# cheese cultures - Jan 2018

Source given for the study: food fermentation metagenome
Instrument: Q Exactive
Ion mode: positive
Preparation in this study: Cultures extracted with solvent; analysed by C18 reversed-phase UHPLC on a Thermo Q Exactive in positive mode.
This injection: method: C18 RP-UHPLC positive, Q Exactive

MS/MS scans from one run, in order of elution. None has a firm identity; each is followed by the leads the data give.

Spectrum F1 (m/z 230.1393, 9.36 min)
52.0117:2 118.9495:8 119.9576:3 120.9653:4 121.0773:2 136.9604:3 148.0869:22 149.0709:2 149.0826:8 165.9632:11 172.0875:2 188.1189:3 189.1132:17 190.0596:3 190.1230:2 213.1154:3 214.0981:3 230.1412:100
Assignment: Ion formula C12H16N5+; adduct and structure open. This scan alone may not settle the call.
Peak formulas, by exact mass: 230.1412 C12H16N5+ (precursor); 189.1132 C10H13N4+ loss of C2H3N; 188.1189 C11H14N3+ loss of CH2N2; 172.0875 C10H10N3+ loss of C2H6N2; 149.0826 C7H9N4+ loss of C5H7N; 148.0869 C8H10N3+ loss of C4H6N2

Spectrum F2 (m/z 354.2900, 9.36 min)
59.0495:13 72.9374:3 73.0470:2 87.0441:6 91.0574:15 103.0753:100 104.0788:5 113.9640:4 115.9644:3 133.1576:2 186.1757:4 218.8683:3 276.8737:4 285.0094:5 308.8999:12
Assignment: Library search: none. Formula: undetermined.

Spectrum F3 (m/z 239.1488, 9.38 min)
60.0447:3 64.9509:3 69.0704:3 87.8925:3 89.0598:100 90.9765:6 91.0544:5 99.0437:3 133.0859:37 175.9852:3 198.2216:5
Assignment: [M+H]+ of C10H22O6; best candidate, uncertain: pentaethylene glycol, OCCOCCOCCOCCOCCO.
Chance of each structure for C10H22O6 [M+H]+: pentaethylene glycol, OCCOCCOCCOCCOCCO 66%; other 34%
Peak formulas, by exact mass: 133.0859 C6H13O3+; 91.0544 C7H7+; 89.0598 C4H9O2+

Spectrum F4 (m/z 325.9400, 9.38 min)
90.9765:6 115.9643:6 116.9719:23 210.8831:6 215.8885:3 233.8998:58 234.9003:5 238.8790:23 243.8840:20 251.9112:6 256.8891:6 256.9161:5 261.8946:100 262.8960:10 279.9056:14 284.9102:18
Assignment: Likely inorganic or metal-containing ion.

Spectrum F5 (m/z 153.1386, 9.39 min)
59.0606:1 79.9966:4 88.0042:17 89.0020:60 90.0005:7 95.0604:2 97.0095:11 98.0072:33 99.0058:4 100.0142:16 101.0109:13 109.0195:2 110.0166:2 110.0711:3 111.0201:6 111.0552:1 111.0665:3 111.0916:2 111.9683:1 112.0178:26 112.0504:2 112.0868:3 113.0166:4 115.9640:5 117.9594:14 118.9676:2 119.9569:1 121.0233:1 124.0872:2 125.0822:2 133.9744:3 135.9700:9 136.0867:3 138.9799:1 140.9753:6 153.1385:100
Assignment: Ion formula C9H17N2+; adduct and structure open. Another ion of the same compound would help confirm this. Much of the strong signal is not assigned to this ion.

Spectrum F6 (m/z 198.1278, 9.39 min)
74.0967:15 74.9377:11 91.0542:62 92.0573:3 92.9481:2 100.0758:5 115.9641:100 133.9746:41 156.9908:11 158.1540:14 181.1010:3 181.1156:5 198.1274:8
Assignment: Ion formula C14H16N+; adduct and structure open. Much of the strong signal is not assigned to this ion.

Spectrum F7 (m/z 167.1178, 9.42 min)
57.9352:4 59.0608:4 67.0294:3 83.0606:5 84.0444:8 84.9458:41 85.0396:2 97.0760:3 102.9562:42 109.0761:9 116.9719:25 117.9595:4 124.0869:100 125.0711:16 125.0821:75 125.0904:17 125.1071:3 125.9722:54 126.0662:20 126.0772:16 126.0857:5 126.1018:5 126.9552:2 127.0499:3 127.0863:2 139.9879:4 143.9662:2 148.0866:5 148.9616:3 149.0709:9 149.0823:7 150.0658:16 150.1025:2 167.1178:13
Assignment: Best ion formula, uncertain: C9H15N2O+. The call may need more than this one scan.

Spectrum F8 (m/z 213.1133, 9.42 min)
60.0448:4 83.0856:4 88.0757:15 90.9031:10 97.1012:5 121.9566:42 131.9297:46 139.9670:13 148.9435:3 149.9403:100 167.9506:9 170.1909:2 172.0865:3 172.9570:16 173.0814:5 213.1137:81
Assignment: Likely inorganic or metal-containing ion. This scan alone may not settle the call.

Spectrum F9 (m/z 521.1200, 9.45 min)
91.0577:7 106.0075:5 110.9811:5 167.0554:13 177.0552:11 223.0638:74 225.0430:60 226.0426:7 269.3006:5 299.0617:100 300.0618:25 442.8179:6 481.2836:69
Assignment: Likely siloxane background ion.

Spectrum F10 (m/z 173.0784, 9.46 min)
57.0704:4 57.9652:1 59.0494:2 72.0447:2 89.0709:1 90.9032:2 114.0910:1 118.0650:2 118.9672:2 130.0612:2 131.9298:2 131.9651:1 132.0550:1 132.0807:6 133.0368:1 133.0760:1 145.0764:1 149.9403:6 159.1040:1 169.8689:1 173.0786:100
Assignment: Likely inorganic or metal-containing ion. This scan alone may not settle the call.

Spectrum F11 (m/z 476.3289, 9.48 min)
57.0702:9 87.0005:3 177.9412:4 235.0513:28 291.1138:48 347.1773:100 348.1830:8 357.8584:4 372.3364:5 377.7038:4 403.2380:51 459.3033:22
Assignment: [M+NH4]+ of C28H43O3P; best candidate, uncertain: bis(2,4-ditert-butylphenyl) hydrogen phosphite, CC(C)(C)c1ccc(OP(O)Oc2ccc(C(C)(C)C)cc2C(C)(C)C)c(C(C)(C)C)c1.
Chance of each structure for C28H43O3P [M+NH4]+: bis(2,4-ditert-butylphenyl) hydrogen phosphite, CC(C)(C)c1ccc(OP(O)Oc2ccc(C(C)(C)C)cc2C(C)(C)C)c(C(C)(C)C)c1 57%; other 43%
Peak formulas, by exact mass: 459.3033 C28H44O3P+ loss of NH3; 403.2380 C24H36O3P+ loss of C4H11N; 347.1773 C20H28O3P+; 291.1138 C16H20O3P+; 235.0513 C12H12O3P+; 57.0702 C4H9+

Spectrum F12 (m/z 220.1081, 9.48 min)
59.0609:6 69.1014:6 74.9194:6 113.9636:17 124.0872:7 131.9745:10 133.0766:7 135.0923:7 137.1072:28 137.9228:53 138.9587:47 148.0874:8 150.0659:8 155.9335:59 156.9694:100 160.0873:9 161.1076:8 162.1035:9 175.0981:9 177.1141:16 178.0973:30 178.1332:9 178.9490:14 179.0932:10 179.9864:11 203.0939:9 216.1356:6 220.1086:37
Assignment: Best ion formula, uncertain: C14H15NNa+. Another ion of the same compound would help confirm this. Much of the strong signal is not assigned to this ion.

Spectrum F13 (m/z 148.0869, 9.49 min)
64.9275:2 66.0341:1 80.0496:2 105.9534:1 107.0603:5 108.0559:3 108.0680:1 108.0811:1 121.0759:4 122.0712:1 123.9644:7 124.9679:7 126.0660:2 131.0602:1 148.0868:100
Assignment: Ion formula C8H10N3+; adduct and structure open.
Peak formulas, by exact mass: 148.0868 C8H10N3+ (precursor); 131.0602 C8H7N2+ loss of NH3; 122.0712 C6H8N3+ loss of C2H2; 121.0759 C7H9N2+ loss of HCN; 108.0811 C7H10N+ loss of CN2; 108.0680 C6H8N2+•; 108.0559 C5H6N3+ loss of C3H4; 107.0603 C6H7N2+ loss of C2H3N; 80.0496 C5H6N+ loss of C3H4N2; 66.0341 C4H4N+ loss of C4H6N2

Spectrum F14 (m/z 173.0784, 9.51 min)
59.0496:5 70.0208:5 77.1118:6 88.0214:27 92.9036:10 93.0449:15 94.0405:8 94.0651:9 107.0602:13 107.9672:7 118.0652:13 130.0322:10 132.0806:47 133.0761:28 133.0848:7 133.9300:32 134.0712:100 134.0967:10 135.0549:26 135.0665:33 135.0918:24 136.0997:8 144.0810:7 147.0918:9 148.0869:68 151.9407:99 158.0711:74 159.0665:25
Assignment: Likely inorganic or metal-containing ion. This scan alone may not settle the call.

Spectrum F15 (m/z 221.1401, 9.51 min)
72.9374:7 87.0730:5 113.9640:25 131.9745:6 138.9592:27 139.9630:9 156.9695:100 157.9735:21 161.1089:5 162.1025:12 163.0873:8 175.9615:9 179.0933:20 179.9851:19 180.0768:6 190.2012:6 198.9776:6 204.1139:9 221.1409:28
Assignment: Likely inorganic or metal-containing ion.

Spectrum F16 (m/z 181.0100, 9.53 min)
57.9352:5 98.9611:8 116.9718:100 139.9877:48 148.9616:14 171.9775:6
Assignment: Likely inorganic or metal-containing ion.
